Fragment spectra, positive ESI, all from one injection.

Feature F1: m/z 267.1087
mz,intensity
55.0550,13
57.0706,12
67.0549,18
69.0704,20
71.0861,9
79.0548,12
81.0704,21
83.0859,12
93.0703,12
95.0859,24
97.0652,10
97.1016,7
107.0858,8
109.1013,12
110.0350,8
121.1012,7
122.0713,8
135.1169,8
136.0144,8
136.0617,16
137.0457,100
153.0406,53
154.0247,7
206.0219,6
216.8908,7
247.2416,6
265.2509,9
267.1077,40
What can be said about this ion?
C11H15N4O4+; most likely C11H14N4O4 as [M+H]+. No structure assigned. Confidence 0.74. Elutes at 38 s.
Peak formulas, by exact mass: 55.0550 C4H7+ | 57.0706 C4H9+ | 67.0549 C5H7+ | 69.0704 C5H9+ | 71.0861 C5H11+ | 79.0548 C6H7+ | 81.0704 C6H9+ | 83.0859 C6H11+ | 93.0703 C7H9+ | 95.0859 C7H11+ | 97.0652 C6H9O+ | 97.1016 C7H13+ | 107.0858 C8H11+ | 109.1013 C8H13+ | 110.0350 C4H4N3O+ | 121.1012 C9H13+ | 122.0713 C6H8N3+ | 136.0617 C4H10NO4+ | 137.0457 C5H5N4O+ | 153.0406 C5H5N4O2+ | 154.0247 C5H4N3O3+

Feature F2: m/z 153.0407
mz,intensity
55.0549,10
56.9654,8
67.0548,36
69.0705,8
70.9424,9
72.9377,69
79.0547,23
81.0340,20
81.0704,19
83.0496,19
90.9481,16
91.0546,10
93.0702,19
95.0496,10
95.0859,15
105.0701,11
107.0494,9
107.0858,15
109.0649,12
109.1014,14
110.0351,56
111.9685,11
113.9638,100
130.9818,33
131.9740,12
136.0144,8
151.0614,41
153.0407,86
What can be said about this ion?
C5H5N4O2+; most likely C5H4N4O2 as [M+H]+. No structure assigned. Much of the strong signal is not assigned to this ion. Elutes at 64 s.

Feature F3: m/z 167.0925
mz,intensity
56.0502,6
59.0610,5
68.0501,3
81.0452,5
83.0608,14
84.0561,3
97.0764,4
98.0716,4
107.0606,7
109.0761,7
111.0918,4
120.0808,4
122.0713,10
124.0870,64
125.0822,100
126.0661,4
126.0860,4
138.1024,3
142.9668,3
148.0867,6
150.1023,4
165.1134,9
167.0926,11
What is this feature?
C7H11N4O+; most likely C7H10N4O as [M+H]+. No structure assigned. Confidence 0.70. Elutes at 317 s.
Peak formulas, by exact mass: 56.0502 C3H6N+ | 59.0610 C2H7N2+ | 81.0452 C4H5N2+ | 83.0608 C4H7N2+ | 97.0764 C5H9N2+ | 107.0606 C6H7N2+ | 109.0761 C6H9N2+ | 111.0918 C6H11N2+ | 122.0713 C6H8N3+ | 124.0870 C6H10N3+ | 125.0822 C5H9N4+ | 167.0926 C7H11N4O+ (precursor)

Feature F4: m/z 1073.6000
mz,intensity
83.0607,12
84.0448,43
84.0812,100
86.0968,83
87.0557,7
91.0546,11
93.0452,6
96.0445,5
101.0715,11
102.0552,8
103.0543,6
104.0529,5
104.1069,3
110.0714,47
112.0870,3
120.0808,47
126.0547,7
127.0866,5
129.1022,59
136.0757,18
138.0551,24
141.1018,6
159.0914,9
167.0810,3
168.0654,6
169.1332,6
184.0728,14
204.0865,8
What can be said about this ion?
A weak lead: LPS 18:0, C24H48NO9P, [2M+Na]+. This ion alone may not settle the call. Confidence 0.82. Elutes at 357 s.
Peak formulas, by exact mass: 83.0607 C4H7N2+ | 84.0448 C4H6NO+ | 84.0812 C5H10N+ | 86.0968 C5H12N+ | 87.0557 C3H7N2O+ | 91.0546 C7H7+ | 93.0452 C5H5N2+ | 96.0445 C5H6NO+ | 101.0715 C4H9N2O+ | 102.0552 C4H8NO2+ | 103.0543 C8H7+ | 120.0808 C8H10N+ | 126.0547 C6H8NO2+ | 127.0866 C6H11N2O+ | 129.1022 C6H13N2O+ | 136.0757 C8H10NO+ | 138.0551 C7H8NO2+ | 141.1018 C7H13N2O+ | 168.0654 C8H10NO3+ | 169.1332 C9H17N2O+ | 204.0865 C8H14NO5+

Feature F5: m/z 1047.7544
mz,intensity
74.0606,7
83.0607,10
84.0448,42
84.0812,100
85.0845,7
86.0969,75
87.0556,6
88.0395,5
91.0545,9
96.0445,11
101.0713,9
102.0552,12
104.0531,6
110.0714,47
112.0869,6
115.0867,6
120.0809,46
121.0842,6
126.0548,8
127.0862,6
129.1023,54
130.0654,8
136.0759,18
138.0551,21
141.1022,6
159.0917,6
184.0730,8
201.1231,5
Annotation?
Fragments with one fitting formula: 159.0917 C10H11N2+, 136.0759 C8H10NO+, 130.0654 C9H8N+, 120.0809 C8H10N+, 115.0867 C5H11N2O+, 112.0869 C5H10N3+, 110.0714 C5H8N3+, 102.0552 C4H8NO2+, 101.0713 C4H9N2O+, 96.0445 C5H6NO+, 91.0545 C7H7+, 88.0395 C3H6NO2+, 87.0556 C3H7N2O+, 86.0969 C5H12N+, 84.0812 C5H10N+, 84.0448 C4H6NO+, 83.0607 C4H7N2+, 74.0606 C3H8NO+. Elutes at 360 s.

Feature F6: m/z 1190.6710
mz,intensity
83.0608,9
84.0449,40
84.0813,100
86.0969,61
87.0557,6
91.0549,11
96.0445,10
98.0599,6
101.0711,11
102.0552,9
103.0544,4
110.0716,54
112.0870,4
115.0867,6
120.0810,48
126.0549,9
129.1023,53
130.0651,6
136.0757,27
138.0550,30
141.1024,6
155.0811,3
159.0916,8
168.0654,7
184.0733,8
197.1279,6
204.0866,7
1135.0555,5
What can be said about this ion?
Fragments with one fitting formula: 159.0916 C10H11N2+, 141.1024 C7H13N2O+, 130.0651 C9H8N+, 120.0810 C8H10N+, 115.0867 C5H11N2O+, 110.0716 C5H8N3+, 102.0552 C4H8NO2+, 101.0711 C4H9N2O+, 96.0445 C5H6NO+, 91.0549 C7H7+, 87.0557 C3H7N2O+, 86.0969 C5H12N+, 84.0813 C5H10N+, 84.0449 C4H6NO+, 83.0608 C4H7N2+. Elutes at 360 s.

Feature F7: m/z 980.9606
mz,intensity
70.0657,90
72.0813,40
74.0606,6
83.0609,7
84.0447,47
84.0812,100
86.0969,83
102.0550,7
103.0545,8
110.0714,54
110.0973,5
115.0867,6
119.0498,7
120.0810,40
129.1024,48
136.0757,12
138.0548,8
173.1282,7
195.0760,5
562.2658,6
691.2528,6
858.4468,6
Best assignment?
Fragments with one fitting formula: 129.1024 C6H13N2O+, 120.0810 C8H10N+, 115.0867 C5H11N2O+, 110.0973 C7H12N+, 110.0714 C5H8N3+, 103.0545 C8H7+, 102.0550 C4H8NO2+, 86.0969 C5H12N+, 84.0812 C5H10N+, 84.0447 C4H6NO+, 83.0609 C4H7N2+, 74.0606 C3H8NO+, 72.0813 C4H10N+, 70.0657 C4H8N+. Elutes at 370 s.

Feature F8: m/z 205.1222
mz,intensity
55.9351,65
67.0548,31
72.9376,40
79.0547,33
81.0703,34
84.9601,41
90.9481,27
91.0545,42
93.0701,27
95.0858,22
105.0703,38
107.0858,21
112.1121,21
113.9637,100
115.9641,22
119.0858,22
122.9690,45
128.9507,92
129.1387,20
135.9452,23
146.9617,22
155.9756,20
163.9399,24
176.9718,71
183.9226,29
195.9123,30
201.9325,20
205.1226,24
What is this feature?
Ion formula probably C13H17O2+. This spectrum alone may not be enough to confirm it. Much of the strong signal is not assigned to this ion. Elutes at 394 s.

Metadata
Instrument: Q Exactive
Preparation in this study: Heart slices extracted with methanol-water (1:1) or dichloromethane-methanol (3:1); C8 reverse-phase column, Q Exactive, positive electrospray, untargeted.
Sample metadata: method: C8 column, positive mode, Q Exactive; run type: pooled QC
Data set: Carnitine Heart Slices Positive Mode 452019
